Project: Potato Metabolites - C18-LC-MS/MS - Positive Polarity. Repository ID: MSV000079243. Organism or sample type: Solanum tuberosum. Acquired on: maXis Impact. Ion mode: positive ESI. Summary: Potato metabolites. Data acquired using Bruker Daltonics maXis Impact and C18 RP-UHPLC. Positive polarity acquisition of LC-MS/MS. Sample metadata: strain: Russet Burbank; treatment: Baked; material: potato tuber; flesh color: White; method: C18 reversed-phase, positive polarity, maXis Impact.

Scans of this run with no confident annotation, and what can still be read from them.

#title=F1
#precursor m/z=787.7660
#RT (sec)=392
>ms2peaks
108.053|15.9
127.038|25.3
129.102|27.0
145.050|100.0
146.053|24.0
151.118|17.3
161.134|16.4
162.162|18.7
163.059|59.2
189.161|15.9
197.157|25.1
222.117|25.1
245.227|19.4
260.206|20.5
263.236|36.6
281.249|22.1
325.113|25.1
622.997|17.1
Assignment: Formula: undetermined. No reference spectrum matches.

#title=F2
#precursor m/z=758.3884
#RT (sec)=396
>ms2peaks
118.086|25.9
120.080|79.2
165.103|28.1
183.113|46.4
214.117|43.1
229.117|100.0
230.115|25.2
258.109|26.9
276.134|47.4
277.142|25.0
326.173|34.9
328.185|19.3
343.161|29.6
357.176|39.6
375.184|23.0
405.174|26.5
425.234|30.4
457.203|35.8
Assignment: By mass alone: 118.086 C5H12NO2+. Formula: undetermined. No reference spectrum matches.

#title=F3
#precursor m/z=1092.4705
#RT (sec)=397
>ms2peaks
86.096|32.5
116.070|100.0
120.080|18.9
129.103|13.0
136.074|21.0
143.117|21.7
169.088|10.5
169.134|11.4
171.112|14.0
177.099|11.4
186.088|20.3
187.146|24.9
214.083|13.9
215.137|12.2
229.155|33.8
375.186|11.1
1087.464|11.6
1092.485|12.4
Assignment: By mass alone: 116.070 C5H10NO2+, 86.096 C5H12N+. Commonly read as 86.096 (leucine or isoleucine immonium), though other structures fit. Formula: undetermined. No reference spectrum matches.

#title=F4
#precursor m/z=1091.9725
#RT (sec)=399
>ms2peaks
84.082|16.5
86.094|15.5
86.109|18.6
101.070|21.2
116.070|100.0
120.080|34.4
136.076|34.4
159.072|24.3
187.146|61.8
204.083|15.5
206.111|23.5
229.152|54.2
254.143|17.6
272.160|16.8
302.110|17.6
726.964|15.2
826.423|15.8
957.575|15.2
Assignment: By mass alone: 116.070 C5H10NO2+, 101.070 C4H9N2O+. Formula: undetermined. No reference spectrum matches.

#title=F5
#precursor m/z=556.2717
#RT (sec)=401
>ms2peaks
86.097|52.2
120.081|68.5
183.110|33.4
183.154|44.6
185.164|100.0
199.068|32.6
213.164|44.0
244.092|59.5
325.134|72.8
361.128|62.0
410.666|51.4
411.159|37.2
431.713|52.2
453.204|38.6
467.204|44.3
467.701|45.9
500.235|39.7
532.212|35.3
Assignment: By mass alone: 86.097 C5H12N+. Commonly read as 86.097 (leucine or isoleucine immonium), though other structures fit. Formula: undetermined. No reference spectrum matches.

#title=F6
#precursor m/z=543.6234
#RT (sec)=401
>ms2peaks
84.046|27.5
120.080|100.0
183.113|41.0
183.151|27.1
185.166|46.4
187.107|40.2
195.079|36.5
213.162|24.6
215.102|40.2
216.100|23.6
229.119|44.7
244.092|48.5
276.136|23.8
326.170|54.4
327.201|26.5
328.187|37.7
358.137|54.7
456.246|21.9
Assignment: By mass alone: 84.046 C4H6NO+. Commonly read as 84.046 (glutamate or glutamine fragment), though other structures fit. Formula: undetermined. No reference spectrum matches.

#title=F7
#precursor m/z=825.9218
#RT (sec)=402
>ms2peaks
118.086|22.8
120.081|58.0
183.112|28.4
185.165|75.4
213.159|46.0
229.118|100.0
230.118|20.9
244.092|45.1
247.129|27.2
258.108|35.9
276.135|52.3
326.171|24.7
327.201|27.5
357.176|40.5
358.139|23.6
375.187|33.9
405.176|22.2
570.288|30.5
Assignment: By mass alone: 118.086 C5H12NO2+. Formula: undetermined. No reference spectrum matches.

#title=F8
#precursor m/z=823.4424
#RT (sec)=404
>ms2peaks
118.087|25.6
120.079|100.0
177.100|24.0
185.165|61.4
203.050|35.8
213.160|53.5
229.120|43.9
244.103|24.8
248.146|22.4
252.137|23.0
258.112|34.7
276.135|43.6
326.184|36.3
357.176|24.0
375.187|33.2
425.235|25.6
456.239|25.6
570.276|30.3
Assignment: By mass alone: 118.087 C5H12NO2+. Formula: undetermined. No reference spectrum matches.

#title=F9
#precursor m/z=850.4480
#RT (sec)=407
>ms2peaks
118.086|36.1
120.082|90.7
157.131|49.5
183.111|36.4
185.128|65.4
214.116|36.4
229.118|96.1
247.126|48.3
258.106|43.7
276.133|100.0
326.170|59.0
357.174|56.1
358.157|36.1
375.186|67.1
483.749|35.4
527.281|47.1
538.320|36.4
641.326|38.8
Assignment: By mass alone: 118.086 C5H12NO2+. Formula: undetermined. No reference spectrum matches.

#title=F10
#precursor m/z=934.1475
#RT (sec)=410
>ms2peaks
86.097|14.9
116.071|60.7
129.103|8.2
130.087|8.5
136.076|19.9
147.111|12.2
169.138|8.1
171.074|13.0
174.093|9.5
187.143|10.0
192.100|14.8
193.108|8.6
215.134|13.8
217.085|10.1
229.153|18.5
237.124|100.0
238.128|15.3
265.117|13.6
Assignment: By mass alone: 130.087 C6H12NO2+, 116.071 C5H10NO2+, 86.097 C5H12N+. Formula: undetermined. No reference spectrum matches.

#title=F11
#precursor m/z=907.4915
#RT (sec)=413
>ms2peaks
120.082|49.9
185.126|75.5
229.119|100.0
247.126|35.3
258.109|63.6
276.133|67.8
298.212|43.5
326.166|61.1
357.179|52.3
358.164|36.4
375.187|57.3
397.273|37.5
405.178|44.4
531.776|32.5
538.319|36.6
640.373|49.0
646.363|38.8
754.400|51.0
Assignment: Formula: undetermined. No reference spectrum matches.

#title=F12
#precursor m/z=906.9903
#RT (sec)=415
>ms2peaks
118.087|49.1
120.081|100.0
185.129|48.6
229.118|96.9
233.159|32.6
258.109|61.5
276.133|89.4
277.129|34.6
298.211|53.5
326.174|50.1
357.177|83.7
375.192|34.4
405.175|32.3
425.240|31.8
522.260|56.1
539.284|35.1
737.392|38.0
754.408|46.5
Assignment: By mass alone: 118.087 C5H12NO2+. Formula: undetermined. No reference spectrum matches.

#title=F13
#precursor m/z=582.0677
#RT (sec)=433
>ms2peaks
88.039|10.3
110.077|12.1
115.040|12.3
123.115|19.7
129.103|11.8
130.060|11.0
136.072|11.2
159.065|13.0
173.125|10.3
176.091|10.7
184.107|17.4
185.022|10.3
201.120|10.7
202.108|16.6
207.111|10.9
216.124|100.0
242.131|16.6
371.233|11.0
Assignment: By mass alone: 115.040 C5H7O3+, 88.039 C3H6NO2+. Formula: undetermined. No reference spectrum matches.

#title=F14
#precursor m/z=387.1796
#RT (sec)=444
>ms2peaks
77.040|4.2
79.054|4.7 [C6H7+]
83.054|5.4
85.033|5.5
87.044|4.1 [C4H7O2+]
91.056|5.1
93.070|11.6 [C7H9+]
99.044|6.1 [C5H7O2+]
103.055|8.8 [C8H7+]
104.061|4.2
105.070|100.0 [C8H9+]
106.075|18.1
117.068|7.5
119.050|5.2 [C8H7O+]
121.064|25.8 [C8H9O+]
139.044|4.2
147.062|5.3
193.106|6.3 [C8H17O5+]
Assignment: Likely formula C22H26O6 ([M+H]+, ion C22H27O6+).
Possible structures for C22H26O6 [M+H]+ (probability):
- Cc1ccc(C2OC3COC(c4ccc(C)cc4)OC3C(C(O)CO)O2)cc1 (0.51)
- Cc1ccc(C2OCC(C3OC(c4ccc(C)cc4)OC3C(O)CO)O2)cc1 (0.05)
- Cc1ccc(C2OCC(C(O)C(O)C3COC(c4ccc(C)cc4)O3)O2)cc1 (0.04)
- other (0.40)

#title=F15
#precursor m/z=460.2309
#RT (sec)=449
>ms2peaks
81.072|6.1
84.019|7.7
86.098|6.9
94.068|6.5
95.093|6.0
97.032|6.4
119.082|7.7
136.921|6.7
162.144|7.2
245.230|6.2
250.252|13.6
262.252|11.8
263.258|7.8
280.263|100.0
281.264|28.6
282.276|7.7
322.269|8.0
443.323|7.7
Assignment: Best ion formula, uncertain: C23H35NNaO7+.

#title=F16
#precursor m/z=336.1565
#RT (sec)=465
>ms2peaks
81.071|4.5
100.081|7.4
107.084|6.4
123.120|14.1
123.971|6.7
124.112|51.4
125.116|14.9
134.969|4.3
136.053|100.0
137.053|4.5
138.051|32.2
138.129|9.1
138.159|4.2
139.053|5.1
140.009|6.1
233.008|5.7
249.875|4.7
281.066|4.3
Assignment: By mass alone: 138.129 C9H16N+. Ranked ion formulas (unconfirmed): C16H22N3O5+ (score 0.16, explains 57%). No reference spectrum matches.

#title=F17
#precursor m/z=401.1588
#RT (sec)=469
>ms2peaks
86.986|8.5
91.050|9.1
100.950|10.0
108.957|7.8
109.068|10.7
109.106|7.8
115.957|12.3
116.956|12.3
116.975|13.1
119.049|100.0 [C8H7O+]
119.083|9.6
120.055|11.3
120.967|9.0
137.012|8.2
208.990|8.2
270.916|8.5
326.894|8.3
341.252|8.8
Assignment: Best ion formula, uncertain: C22H25O7+. This scan alone may not settle the call.
Possible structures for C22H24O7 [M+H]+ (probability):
- Cc1ccc(C(=O)OCC2OC(O)C(C)(O)C2OC(=O)c2ccc(C)cc2)cc1 (0.16)
- other (0.84)

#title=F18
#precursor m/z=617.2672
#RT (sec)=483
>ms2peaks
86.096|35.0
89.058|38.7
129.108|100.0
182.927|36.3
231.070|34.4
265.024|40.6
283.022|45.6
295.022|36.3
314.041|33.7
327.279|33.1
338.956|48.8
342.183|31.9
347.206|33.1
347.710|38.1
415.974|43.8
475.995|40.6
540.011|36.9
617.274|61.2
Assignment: By mass alone: 89.058 C4H9O2+, 86.096 C5H12N+. Commonly read as 89.058 (polyethylene glycol unit), 86.096 (leucine or isoleucine immonium), though other structures fit. Formula: undetermined. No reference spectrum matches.

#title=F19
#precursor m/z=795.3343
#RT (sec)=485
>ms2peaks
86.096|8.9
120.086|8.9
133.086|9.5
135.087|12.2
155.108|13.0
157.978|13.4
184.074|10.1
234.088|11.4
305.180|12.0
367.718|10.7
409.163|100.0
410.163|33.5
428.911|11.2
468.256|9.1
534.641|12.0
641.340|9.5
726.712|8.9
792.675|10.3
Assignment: By mass alone: 155.108 C9H15O2+, 86.096 C5H12N+. Formula: undetermined. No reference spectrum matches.

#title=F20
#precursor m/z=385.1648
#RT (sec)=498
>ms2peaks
91.055|9.9 [C7H7+]
93.070|5.6 [C7H9+]
95.050|4.4 [C6H7O+]
105.063|5.9
106.072|8.2
107.050|5.1 [C7H7O+]
109.069|6.0
111.042|14.4
112.048|5.0
119.050|100.0 [C8H7O+]
119.080|6.3
120.055|10.8
121.061|5.8
149.946|5.0
190.979|4.4
191.068|4.7
235.053|4.6
245.946|6.3
Assignment: Best ion formula, uncertain: C22H25O6+.
Possible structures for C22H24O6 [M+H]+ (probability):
- Cc1ccc(OCOC2COC3C(OC(=O)c4ccc(C)cc4)COC23)cc1 (0.19)
- COC1CC(OC(=O)c2ccc(C)cc2)C(COC(=O)c2ccc(C)cc2)O1 (0.05)
- Cc1ccc(C(=O)OCC2(COC(=O)c3ccc(C)cc3)OCC(C)O2)cc1 (0.04)
- other (0.72)

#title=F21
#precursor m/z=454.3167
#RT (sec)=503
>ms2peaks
100.074|11.5
129.105|9.0
142.121|100.0 [C8H16NO+]
151.150|20.9
156.139|16.0 [C9H18NO+]
161.989|9.2
167.144|9.9 [C11H19O+]
174.148|10.1 [C9H20NO2+]
195.138|49.3 [C12H19O2+]
196.140|20.1
201.004|9.4
274.020|9.2
280.999|9.6
281.173|10.1 [C16H25O4+]
314.196|21.3 [C16H28NO5+]
354.227|36.3 [C19H32NO5+]
355.236|9.2
454.317|33.9 [C25H44NO6+ (precursor)]
Assignment: Best ion formula, uncertain: C25H44NO6+.

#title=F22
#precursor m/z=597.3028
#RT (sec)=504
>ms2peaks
81.070|9.5 [C6H9+]
95.085|10.2 [C7H11+]
107.085|12.6 [C8H11+]
109.100|12.3 [C8H13+]
133.101|9.7 [C10H13+]
155.013|16.4
173.019|17.8
184.071|9.5
204.080|8.6
263.240|13.0
266.157|8.5
271.944|8.6
335.073|10.6 [C9H20O11P+]
337.272|100.0 [C21H37O3+]
338.274|25.1
417.129|9.3
425.278|9.0
437.016|8.6
Assignment: A weak lead: LPI 18:2, C27H49O12P, [M+H]+.

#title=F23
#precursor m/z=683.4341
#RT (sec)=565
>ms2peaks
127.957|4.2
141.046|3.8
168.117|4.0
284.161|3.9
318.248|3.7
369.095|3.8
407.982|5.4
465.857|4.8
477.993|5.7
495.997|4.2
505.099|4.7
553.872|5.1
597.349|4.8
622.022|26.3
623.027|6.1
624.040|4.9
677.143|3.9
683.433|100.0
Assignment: Best ion formula, uncertain: C35H64NaO11+. This ion alone may not settle the call.

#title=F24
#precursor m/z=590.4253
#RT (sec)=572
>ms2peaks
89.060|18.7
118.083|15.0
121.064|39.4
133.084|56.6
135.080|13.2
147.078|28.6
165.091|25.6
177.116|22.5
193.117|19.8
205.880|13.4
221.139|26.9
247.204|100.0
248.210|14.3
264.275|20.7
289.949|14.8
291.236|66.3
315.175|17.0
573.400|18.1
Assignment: Best ion formula, uncertain: C31H60NO9+. This scan alone may not settle the call. Much of the strong signal is not assigned to this ion.

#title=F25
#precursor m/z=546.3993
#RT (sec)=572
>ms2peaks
89.058|18.5
121.064|45.4 [C8H9O+]
133.085|50.5
147.079|29.0 [C10H11O+]
149.095|21.9 [C10H13O+]
165.090|35.7
177.113|21.5
209.116|32.3 [C12H17O3+]
210.123|21.7
211.131|17.8 [C12H19O3+]
247.204|100.0 [C17H27O+]
248.213|25.4
273.225|20.5
291.231|59.8 [C19H31O2+]
292.235|21.5
335.252|17.4
403.234|50.7 [C20H35O8+]
529.370|25.4 [C29H53O8+]
Assignment: Likely formula C29H52O8 ([M+NH4]+, ion C29H56NO8+). This scan alone may not settle the call.
Possible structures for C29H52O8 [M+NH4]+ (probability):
- CCCCCCCCCc1ccc(OCCOCCOCCOCCOCCOCCOCCO)cc1 (0.35)
- CCCCCCCCCc1ccccc1OCCOCCOCCOCCOCCOCCOCCO (0.03)
- other (0.62)
